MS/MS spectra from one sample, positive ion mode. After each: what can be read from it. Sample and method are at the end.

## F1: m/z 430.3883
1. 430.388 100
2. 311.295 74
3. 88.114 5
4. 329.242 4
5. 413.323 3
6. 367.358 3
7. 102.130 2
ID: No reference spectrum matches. Candidate ion formulas, none certain: C25H52NO4+ (score 0.66, explains 51%). Retention 3.0 min.

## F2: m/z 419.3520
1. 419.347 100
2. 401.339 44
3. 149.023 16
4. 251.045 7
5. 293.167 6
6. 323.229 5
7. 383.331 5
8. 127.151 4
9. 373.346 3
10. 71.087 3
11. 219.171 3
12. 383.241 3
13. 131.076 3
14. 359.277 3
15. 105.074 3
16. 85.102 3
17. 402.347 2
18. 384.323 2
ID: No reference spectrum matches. Formula: undetermined. Mass differences fit 2 H2O to 383.331. Low-mass fragments fit 85.102 C6H13+, 71.087 C5H11+. Retention 3.1 min.

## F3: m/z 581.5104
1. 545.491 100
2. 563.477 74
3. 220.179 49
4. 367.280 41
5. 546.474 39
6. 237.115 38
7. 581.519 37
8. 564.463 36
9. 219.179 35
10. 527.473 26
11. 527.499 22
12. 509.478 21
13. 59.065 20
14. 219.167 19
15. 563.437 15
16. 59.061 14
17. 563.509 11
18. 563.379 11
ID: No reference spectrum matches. Formula: undetermined. Mass differences fit H2O + NH3 to 546.474, 2 H2O to 545.491. Low-mass fragments fit 59.061 C2H7N2+. Retention 3.2 min.

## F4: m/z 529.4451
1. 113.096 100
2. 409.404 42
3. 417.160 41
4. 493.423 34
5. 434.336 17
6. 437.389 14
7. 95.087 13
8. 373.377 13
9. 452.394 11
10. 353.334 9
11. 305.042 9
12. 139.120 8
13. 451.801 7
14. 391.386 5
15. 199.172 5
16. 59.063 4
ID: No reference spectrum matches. Formula: undetermined. Mass differences fit 2 H2O to 493.423. Low-mass fragments fit 95.087 C7H11+. Retention 3.4 min.

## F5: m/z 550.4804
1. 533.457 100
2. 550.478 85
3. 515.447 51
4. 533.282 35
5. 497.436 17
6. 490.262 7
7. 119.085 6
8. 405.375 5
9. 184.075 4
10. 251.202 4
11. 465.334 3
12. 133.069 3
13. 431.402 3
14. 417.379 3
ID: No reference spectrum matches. Formula: undetermined. Mass differences fit NH3 to 533.457, H2O + NH3 to 515.447. Retention 3.5 min.

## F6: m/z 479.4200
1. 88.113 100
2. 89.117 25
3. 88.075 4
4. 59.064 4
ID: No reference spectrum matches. Candidate ion formulas, none certain: C29H55N2O3+ (score 0.29, explains 66%). Low-mass fragments fit 88.113 C5H14N+. Retention 3.5 min.

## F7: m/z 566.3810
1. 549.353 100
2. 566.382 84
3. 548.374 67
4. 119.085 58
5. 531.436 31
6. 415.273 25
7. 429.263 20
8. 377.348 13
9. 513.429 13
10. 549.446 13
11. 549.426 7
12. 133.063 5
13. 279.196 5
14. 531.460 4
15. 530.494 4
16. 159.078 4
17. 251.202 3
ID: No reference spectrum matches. Candidate ion formulas, none certain: C33H53NNaO5+ (score 0.15, explains 64%). Mass differences fit NH3 to 549.353, H2O to 548.374. Low-mass fragments fit 119.085 C9H11+. Retention 3.5 min.

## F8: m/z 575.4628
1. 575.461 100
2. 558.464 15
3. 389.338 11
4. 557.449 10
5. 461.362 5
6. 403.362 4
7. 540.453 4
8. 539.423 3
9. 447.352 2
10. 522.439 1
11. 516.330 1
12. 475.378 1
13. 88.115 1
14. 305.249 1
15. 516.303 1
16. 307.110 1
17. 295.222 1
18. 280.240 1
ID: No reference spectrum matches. Candidate ion formulas, none certain: C31H63N2O7+ (score 0.47, explains 75%). Retention 3.5 min.

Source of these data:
Organism or sample type: Homo sapiens
Method: positive mode
Clinical group: Sudden Infant Death Syndrome
Material: postmortem serum
Project: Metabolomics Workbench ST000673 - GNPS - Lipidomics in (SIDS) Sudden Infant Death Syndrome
Tags: Metabolomics Workbench, ST000673, MS analysis
